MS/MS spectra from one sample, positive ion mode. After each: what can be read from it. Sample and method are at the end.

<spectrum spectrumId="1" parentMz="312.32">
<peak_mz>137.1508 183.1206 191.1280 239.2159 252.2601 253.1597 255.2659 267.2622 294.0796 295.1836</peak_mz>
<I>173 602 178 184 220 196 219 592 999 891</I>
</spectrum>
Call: No annotation. RT 88 s.

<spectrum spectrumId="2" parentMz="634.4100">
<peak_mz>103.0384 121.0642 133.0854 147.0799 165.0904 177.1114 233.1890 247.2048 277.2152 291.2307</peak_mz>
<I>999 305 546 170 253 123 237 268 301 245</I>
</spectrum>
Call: Fragments with one fitting formula: 103.0384 C4H7O3+. RT 675 s.

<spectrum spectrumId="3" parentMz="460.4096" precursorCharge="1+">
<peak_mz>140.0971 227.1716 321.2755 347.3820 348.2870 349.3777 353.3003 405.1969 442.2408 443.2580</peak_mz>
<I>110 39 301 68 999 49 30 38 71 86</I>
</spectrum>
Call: Not annotated. RT 673 s.

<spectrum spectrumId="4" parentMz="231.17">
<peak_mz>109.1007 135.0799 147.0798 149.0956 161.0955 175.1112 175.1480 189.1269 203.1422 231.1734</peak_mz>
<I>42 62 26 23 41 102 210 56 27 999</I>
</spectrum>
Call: Fragments with one fitting formula: 109.1007 C8H13+. RT 700 s.

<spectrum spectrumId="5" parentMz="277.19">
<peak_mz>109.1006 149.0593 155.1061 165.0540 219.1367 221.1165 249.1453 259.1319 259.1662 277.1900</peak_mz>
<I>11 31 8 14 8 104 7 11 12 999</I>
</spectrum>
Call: Fragments with one fitting formula: 155.1061 C9H15O2+, 109.1006 C8H13+. RT 348 s.

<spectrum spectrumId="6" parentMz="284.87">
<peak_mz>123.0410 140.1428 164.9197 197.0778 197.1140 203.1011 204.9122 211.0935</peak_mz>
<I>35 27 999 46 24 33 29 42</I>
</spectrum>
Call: Reads as inorganic or metal-containing ion. RT 238 s.

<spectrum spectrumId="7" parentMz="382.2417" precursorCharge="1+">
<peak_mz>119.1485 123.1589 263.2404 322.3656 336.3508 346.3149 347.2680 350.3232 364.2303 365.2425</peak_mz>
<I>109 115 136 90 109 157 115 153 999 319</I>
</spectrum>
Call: Unassigned. RT 204 s.

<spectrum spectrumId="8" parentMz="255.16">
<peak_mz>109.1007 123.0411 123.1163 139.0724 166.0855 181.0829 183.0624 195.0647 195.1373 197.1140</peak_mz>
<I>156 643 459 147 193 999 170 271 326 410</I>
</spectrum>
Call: Fragments with one fitting formula: 123.1163 C9H15+, 109.1007 C8H13+. RT 226 s.

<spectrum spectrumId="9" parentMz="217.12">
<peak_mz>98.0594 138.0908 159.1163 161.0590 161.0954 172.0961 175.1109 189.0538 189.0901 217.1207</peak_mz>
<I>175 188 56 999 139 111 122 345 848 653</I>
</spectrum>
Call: Fragments with one fitting formula: 159.1163 C12H15+. RT 202 s.

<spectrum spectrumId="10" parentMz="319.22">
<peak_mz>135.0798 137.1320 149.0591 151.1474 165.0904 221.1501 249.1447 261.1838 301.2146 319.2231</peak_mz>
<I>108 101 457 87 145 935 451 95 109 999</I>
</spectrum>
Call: Fragments with one fitting formula: 151.1474 C11H19+, 137.1320 C10H17+. RT 664 s.

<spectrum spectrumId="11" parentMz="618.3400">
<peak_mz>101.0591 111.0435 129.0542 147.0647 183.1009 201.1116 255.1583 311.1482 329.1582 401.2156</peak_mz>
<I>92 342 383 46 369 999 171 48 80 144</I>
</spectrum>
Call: Fragments with one fitting formula: 129.0542 C6H9O3+. RT 374 s.

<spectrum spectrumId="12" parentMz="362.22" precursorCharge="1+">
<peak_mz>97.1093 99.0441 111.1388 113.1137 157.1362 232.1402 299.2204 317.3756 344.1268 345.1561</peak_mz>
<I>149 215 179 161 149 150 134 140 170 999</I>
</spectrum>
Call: Fragments with one fitting formula: 99.0441 C5H7O2+. RT 138 s.

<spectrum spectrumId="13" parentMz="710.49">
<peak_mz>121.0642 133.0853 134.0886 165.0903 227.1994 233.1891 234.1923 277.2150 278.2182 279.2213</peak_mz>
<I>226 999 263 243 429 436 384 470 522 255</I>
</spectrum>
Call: Not annotated. RT 662 s.

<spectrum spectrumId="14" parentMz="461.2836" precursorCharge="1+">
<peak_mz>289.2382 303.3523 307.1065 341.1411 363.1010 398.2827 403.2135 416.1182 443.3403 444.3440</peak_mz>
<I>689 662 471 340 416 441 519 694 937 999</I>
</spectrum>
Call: Unassigned. RT 59 s.

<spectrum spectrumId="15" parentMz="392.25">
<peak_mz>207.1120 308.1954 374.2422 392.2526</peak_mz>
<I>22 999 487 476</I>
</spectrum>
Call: No confident match or formula. RT 485 s.

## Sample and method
Organism or sample type: Homo sapiens
Acquired on: LTQ Orbitrap Velos
Preparation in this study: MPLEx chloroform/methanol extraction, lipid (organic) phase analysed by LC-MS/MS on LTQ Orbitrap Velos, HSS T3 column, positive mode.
Time: 48 h
Extract: MPLEx chloroform phase (lipids)
Treatment: mock infection
Material: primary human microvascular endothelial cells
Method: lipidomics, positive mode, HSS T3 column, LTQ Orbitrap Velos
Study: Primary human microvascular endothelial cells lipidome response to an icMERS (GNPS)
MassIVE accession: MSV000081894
